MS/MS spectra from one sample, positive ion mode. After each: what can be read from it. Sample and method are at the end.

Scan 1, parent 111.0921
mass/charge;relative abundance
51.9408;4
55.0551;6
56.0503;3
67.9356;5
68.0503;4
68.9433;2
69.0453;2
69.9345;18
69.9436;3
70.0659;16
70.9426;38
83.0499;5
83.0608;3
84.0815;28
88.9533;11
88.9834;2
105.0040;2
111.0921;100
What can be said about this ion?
Composition C6H11N2+; not identified further. RT 6.8 min.

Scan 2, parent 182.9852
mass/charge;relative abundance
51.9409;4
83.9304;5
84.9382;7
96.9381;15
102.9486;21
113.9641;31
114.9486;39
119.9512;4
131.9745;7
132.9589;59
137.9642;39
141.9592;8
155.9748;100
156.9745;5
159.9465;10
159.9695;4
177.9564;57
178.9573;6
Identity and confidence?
Likely inorganic or metal-containing ion. Confidence 0.80. RT 6.4 min.

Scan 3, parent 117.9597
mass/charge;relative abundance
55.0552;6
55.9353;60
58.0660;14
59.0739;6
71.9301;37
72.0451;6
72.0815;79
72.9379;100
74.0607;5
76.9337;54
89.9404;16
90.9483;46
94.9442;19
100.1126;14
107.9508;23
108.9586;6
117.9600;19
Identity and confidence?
Likely inorganic or metal-containing ion. Confidence 0.80. RT 7.3 min.

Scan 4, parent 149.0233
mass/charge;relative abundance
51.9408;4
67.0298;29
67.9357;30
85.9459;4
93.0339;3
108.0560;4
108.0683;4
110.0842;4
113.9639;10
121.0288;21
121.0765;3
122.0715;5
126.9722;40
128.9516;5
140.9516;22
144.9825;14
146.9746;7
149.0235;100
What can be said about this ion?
Losses from the precursor: CO to 121.0288. Low-mass fragments fit 67.0298 C3H3N2+. RT 6.2 min.

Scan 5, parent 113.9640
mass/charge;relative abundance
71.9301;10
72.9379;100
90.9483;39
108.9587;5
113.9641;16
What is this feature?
Likely iron adduct ion: FeC2H4NO+. Confidence 0.97. RT 6.9 min.

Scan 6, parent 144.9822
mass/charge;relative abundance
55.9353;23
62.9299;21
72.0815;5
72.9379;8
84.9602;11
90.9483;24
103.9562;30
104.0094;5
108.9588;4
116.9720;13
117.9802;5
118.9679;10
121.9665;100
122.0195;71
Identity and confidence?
Likely inorganic or metal-containing ion. Confidence 0.80. RT 6.4 min.

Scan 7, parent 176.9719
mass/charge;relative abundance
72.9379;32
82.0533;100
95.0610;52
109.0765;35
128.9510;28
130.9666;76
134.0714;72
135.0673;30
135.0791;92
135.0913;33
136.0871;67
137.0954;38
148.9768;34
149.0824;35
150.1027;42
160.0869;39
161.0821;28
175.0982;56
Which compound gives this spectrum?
Losses from the precursor: CO to 148.9768, CH2O2 to 130.9666. RT 6.2 min.

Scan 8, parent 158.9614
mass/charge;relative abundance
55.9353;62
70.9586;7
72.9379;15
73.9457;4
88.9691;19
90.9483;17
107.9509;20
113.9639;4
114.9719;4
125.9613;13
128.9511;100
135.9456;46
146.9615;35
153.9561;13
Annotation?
Likely inorganic or metal-containing ion. Confidence 0.80. RT 6.9 min.

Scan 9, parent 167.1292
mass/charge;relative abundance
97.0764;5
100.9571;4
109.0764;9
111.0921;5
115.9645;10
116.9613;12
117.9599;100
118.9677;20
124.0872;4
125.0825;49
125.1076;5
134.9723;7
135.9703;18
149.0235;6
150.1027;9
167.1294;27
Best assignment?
Composition C8H15N4+; not identified further. Another ion of the same compound would help confirm this. Some main peaks are unassigned, so the spectrum may be mixed. RT 6.2 min.

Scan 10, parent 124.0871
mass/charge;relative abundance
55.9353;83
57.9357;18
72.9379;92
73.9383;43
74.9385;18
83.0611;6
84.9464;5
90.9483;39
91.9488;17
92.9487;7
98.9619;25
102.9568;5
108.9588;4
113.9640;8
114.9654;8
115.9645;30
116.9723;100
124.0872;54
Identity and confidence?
Likely inorganic or metal-containing ion. Confidence 0.80. RT 6.4 min.

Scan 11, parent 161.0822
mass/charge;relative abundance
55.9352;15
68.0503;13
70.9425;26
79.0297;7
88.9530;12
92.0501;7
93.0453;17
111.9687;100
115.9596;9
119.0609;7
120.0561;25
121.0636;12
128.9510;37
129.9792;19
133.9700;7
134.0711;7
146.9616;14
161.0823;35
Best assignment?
Tentative composition C8H9N4+. The call may need more than this one scan. Some main peaks are unassigned, so the spectrum may be mixed. RT 6.4 min.

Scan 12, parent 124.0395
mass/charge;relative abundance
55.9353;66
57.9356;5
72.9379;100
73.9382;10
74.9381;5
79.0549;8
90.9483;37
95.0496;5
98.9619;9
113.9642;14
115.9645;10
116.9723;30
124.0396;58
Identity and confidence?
Likely inorganic or metal-containing ion. Confidence 0.80. RT 7.1 min.

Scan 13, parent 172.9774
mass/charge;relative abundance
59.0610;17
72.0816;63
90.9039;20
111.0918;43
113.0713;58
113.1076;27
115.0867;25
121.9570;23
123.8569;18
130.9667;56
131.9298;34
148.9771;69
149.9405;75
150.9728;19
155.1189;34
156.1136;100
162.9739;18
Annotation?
Losses from the precursor: C2H2O to 130.9667. RT 6.2 min.

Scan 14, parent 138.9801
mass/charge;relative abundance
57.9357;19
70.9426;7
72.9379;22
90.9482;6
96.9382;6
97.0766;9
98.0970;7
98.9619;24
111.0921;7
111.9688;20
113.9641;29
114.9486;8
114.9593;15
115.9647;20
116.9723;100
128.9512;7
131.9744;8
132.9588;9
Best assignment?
Likely inorganic or metal-containing ion. Confidence 0.80. RT 6.2 min.

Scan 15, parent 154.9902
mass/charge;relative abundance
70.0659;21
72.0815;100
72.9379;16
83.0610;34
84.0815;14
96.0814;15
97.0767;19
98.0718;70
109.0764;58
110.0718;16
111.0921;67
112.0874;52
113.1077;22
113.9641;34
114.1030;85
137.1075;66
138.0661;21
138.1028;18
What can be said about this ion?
No confident match or formula. RT 6.5 min.

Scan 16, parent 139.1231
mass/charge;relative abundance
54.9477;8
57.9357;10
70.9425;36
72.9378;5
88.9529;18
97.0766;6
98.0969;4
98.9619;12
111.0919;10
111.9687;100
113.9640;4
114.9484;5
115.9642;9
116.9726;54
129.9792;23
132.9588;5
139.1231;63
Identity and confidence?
Tentative composition C8H15N2+. The call may need more than this one scan. Some main peaks are unassigned, so the spectrum may be mixed. RT 7.3 min.

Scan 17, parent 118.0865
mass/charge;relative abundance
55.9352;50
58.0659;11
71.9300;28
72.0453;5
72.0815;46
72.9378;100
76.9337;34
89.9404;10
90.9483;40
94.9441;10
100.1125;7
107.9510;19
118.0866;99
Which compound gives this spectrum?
Tentative composition C5H12NO2+. Some main peaks are unassigned, so the spectrum may be mixed. RT 7.1 min.

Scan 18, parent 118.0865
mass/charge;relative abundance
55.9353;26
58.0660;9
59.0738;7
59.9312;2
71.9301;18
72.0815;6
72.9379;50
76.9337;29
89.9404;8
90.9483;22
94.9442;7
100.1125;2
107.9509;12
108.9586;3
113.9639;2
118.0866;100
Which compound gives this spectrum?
Tentative composition C5H12NO2+. Some main peaks are unassigned, so the spectrum may be mixed. RT 6.6 min.

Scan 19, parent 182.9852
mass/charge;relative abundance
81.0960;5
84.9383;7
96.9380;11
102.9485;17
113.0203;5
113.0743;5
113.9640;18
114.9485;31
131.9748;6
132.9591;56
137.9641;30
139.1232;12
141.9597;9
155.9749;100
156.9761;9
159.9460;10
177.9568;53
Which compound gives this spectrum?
Likely inorganic or metal-containing ion. Confidence 0.80. RT 6.9 min.

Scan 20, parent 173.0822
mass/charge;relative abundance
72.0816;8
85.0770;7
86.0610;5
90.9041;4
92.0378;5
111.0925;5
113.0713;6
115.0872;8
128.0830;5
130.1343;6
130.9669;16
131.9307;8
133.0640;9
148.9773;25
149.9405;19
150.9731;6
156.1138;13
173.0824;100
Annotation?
Low-mass fragments fit 115.0872 C5H11N2O+. RT 6.2 min.

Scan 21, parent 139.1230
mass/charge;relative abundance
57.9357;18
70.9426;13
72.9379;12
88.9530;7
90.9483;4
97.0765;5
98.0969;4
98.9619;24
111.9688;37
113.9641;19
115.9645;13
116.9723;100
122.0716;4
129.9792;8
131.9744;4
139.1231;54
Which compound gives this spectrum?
Tentative composition C8H15N2+. The call may need more than this one scan. Some main peaks are unassigned, so the spectrum may be mixed. RT 6.2 min.

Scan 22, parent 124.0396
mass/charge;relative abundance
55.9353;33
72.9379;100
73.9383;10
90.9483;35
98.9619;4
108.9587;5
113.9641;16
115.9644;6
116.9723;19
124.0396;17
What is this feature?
Likely inorganic or metal-containing ion. Confidence 0.80. RT 6.6 min.

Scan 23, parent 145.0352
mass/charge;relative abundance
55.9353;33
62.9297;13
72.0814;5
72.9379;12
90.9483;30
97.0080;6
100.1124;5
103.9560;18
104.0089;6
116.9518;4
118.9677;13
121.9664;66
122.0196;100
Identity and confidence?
No annotation. RT 6.6 min.

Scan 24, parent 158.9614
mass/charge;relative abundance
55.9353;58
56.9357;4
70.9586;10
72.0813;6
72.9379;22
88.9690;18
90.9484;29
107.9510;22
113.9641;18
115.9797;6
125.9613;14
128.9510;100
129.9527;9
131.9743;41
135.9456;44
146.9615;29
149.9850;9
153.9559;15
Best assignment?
Likely inorganic or metal-containing ion. Confidence 0.80. RT 6.4 min.

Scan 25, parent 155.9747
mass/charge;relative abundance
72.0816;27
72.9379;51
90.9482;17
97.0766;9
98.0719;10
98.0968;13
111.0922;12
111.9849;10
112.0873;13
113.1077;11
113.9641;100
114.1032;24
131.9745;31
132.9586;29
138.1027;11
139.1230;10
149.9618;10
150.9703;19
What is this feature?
Losses from the precursor: C2H2O to 113.9641, CO2 to 111.9849. RT 6.3 min.

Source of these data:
Acquired on: Q Exactive
Run details: run type: blank
Data set: samples run for paper
